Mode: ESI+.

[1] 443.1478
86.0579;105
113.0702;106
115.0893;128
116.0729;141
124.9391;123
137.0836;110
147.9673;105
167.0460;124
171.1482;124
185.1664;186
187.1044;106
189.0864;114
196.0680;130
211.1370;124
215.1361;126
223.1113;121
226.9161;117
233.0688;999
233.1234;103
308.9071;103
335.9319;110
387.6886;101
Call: Best ion formula, uncertain: C26H20N4NaO2+. This ion alone may not settle the call. Retention 159 s.

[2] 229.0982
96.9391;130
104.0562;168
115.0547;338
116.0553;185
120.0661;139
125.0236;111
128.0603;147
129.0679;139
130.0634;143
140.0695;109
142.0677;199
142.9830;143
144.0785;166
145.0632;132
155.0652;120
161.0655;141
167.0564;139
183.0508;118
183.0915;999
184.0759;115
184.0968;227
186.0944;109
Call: Best ion formula, uncertain: C13H13N2O2+. Much of the strong signal is not assigned to this ion. Retention 188 s.

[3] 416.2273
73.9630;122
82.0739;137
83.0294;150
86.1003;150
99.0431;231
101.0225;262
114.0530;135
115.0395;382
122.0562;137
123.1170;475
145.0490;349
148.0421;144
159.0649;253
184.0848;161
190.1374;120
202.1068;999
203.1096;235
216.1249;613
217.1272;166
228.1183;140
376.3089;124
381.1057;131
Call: Low-mass fragments fit 123.1170 C9H15+, 115.0395 C5H7O3+. Formula: undetermined. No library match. Retention 202 s.

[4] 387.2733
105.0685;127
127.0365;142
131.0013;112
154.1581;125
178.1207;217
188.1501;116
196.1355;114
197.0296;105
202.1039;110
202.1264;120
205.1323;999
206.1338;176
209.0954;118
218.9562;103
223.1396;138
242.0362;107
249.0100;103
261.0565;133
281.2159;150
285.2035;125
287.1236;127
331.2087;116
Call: Composition C20H36N4NaO2+; not identified further. This scan alone may not settle the call. Retention 226 s.
Fragment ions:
- m/z 154.1581 C10H20N+
- m/z 178.1207 C9H17NNaO+
- m/z 285.2035 C15H26N4Na+
- m/z 331.2087 C16H28N4NaO2+

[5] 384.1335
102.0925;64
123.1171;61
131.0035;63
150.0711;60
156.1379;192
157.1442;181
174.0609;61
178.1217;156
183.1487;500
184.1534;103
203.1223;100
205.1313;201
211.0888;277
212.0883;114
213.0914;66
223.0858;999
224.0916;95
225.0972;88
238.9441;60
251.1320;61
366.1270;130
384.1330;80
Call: Low-mass fragments fit 123.1171 C9H15+, 102.0925 C5H12NO+. Formula: undetermined. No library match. Retention 234 s.

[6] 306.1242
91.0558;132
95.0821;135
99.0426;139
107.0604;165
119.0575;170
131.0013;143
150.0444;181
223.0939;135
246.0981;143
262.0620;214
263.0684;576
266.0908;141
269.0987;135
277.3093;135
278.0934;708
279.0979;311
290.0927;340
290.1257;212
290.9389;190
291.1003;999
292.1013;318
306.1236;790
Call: Best ion formula, uncertain: C18H16N3O2+. Retention 245 s.
Fragment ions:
- m/z 107.0604 C6H7N2+
- m/z 262.0620 C15H8N3O2+
- m/z 266.0908 C15H12N3O2+
- m/z 278.0934 C16H12N3O2+
- m/z 290.0927 C17H12N3O2+
- m/z 306.1236 C18H16N3O2+ precursor

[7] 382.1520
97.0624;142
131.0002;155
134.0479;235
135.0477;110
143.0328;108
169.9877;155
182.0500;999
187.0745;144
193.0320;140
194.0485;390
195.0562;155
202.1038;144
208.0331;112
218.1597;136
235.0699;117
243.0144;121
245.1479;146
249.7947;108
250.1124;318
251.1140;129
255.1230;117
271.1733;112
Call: [M+H]+ of C16H23N5O4S; best candidate, uncertain: CSc1nc(NCC=C(C)C)c2ncn(C3OC(CO)C(O)C3O)c2n1. Retention 290 s.
Fragment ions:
- m/z 135.0477 C5H11O2S+
- m/z 182.0500 C6H8N5S+
- m/z 187.0745 C12H11O2+
- m/z 193.0320 C10H9O2S+
- m/z 218.1597 C8H20N5O2+
- m/z 250.1124 C11H16N5S+
- m/z 255.1230 C14H15N4O+

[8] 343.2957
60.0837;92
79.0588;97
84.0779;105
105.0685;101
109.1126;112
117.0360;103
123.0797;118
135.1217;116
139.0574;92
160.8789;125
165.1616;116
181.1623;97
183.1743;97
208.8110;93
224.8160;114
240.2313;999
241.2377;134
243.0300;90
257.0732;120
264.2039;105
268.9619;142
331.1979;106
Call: Composition C19H39N2O3+; not identified further. Retention 325 s.

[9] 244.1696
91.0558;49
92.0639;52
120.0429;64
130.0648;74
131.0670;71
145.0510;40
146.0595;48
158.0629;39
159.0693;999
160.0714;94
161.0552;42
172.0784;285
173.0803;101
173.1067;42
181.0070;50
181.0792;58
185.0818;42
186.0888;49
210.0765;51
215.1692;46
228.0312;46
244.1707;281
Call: Composition C16H22NO+; not identified further. This scan alone may not settle the call. Retention 334 s.

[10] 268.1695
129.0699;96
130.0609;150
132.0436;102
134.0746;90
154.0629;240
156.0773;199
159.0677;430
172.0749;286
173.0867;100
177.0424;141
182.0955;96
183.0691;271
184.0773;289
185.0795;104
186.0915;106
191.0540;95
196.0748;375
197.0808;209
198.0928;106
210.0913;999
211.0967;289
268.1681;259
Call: C18H22NO+; most likely C18H21NO as [M+H]+. No structure assigned. Retention 351 s.
Fragment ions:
- m/z 129.0699 C10H9+
- m/z 132.0436 C8H6NO+
- m/z 172.0749 C11H10NO+
- m/z 182.0955 C13H12N+
- m/z 184.0773 C12H10NO+
- m/z 186.0915 C12H12NO+
- m/z 196.0748 C13H10NO+
- m/z 198.0928 C13H12NO+
- m/z 210.0913 C14H12NO+
- m/z 268.1681 C18H22NO+ precursor
Candidates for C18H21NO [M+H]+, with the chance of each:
- CCCC(C)=C1CC1c1[nH]c2ccccc2c(=O)c1C 0.10
- CCCCC=C1CC1c1[nH]c2ccccc2c(=O)c1C 0.09
- 3-methyl-2-[(1E,3E)-octa-1,3-dienyl]-1H-quinolin-4-one, CCCCC=CC=Cc1[nH]c2ccccc2c(=O)c1C 0.04
- something else 0.77

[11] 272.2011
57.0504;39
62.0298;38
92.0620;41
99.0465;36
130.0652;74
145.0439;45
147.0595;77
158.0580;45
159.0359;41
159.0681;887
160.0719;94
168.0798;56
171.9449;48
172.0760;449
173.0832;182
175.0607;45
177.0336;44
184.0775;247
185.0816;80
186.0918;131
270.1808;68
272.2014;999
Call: [M+H]+ of C18H25NO; best candidate, uncertain: 2-Nonylquinolin-4(1h)-One, CCCCCCCCCc1cc(=O)c2ccccc2[nH]1. Retention 384 s.
Fragment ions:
- m/z 130.0652 C9H8N+
- m/z 172.0760 C11H10NO+
- m/z 186.0918 C12H12NO+
- m/z 272.2014 C18H26NO+ precursor
Candidates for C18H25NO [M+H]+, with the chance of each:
- 2-Nonylquinolin-4(1h)-One, CCCCCCCCCc1cc(=O)c2ccccc2[nH]1 0.62
- 3-methyl-2-octyl-1H-quinolin-4-one, CCCCCCCCc1[nH]c2ccccc2c(=O)c1C 0.04
- something else 0.34

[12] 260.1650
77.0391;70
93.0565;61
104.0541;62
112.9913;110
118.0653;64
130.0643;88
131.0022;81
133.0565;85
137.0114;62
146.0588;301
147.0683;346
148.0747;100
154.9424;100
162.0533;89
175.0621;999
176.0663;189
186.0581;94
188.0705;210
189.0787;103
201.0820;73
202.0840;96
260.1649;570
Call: Likely 2-heptyl-3-hydroxy-4(1H)-Quinolone, CCCCCCCc1nc2ccccc2c(O)c1O or a close isomer (C16H21NO2, [M+H]+). Class: Quinolines and derivatives. Retention 386 s.
Fragment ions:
- m/z 77.0391 C6H5+
- m/z 118.0653 C8H8N+
- m/z 130.0643 C9H8N+
- m/z 146.0588 C9H8NO+
- m/z 188.0705 C11H10NO2+
- m/z 260.1649 C16H22NO2+ precursor
Candidates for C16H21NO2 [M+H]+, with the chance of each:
- 2-heptyl-3-hydroxy-4(1H)-Quinolone, CCCCCCCc1nc2ccccc2c(O)c1O 0.43
- something else 0.57

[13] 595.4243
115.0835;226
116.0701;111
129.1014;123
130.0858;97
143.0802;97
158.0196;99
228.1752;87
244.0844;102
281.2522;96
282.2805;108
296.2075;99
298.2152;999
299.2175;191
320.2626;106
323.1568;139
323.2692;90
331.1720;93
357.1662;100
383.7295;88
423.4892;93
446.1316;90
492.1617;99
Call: Best ion formula, uncertain: C40H55N2O2+. This scan alone may not settle the call. Retention 394 s.
Fragment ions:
- m/z 116.0701 C5H10NO2+
- m/z 129.1014 C6H13N2O+
- m/z 130.0858 C6H12NO2+
- m/z 143.0802 C6H11N2O2+
- m/z 228.1752 C16H22N+
- m/z 282.2805 C18H36NO+
- m/z 298.2152 C20H28NO+
- m/z 323.1568 C23H19N2+
- m/z 323.2692 C19H35N2O2+
- m/z 331.1720 C23H23O2+

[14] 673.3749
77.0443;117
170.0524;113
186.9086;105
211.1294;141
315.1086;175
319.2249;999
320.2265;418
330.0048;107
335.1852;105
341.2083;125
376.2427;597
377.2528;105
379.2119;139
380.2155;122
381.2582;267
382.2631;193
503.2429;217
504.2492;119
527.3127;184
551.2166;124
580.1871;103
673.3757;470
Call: C32H58NaO13+; most likely C32H58O13 as [M+Na]+. No structure assigned. This scan alone may not settle the call. Retention 414 s.
Fragment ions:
- m/z 211.1294 C10H20NaO3+
- m/z 315.1086 C14H19O8+
- m/z 377.2528 C19H37O7+
- m/z 379.2119 C19H32NaO6+
- m/z 381.2582 C20H38NaO5+
- m/z 503.2429 C22H40NaO11+
- m/z 673.3757 C32H58NaO13+ precursor
Candidates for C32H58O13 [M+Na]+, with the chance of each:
- Rha-Rha-C10-C10, CCCCCCCC(CC(=O)O)OC(=O)CC(CCCCCCC)OC1OC(C)C(O)C(O)C1OC1OC(C)C(O)C(O)C1O 0.27
- CCCCCC(C)C(CC(=O)O)OC(=O)CC(OC1OC(C)C(O)C(O)C1OC1OC(C)C(O)C(O)C1O)C(C)CCCCC 0.06
- CCCCCCCC(CC(=O)O)OC(=O)CC(CCCCCCC)OC1OC(C)C(O)C(OC2OC(C)C(O)C(O)C2O)C1O 0.06
- CC1OC(OC2C(OCCCCCCCCCC(=O)OCCCCCCCCCC(=O)O)OC(C)C(O)C2O)C(O)C(O)C1O 0.03
- something else 0.58

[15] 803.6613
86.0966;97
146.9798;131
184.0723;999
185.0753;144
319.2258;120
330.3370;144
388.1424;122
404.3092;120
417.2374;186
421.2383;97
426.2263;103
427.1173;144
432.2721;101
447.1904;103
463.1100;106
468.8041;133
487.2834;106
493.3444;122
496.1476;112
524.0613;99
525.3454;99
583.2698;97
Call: Best ion formula, uncertain: C45H92N2O7P+. Retention 417 s.
Fragment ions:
- m/z 86.0966 C5H12N+
- m/z 184.0723 C5H15NO4P+
- m/z 319.2258 C20H31O3+
- m/z 330.3370 C20H44NO2+
- m/z 493.3444 C24H50N2O6P+

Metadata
Organism listed for the study: Homo sapiens
Acquired on: maXis
Preparation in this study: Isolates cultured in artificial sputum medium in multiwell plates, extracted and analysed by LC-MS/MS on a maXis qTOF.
Medium: artificial sputum medium
Material: culture
Title: CF Strains ASM Media
Keywords: Cystic Fibrosis, isolates, pathogen
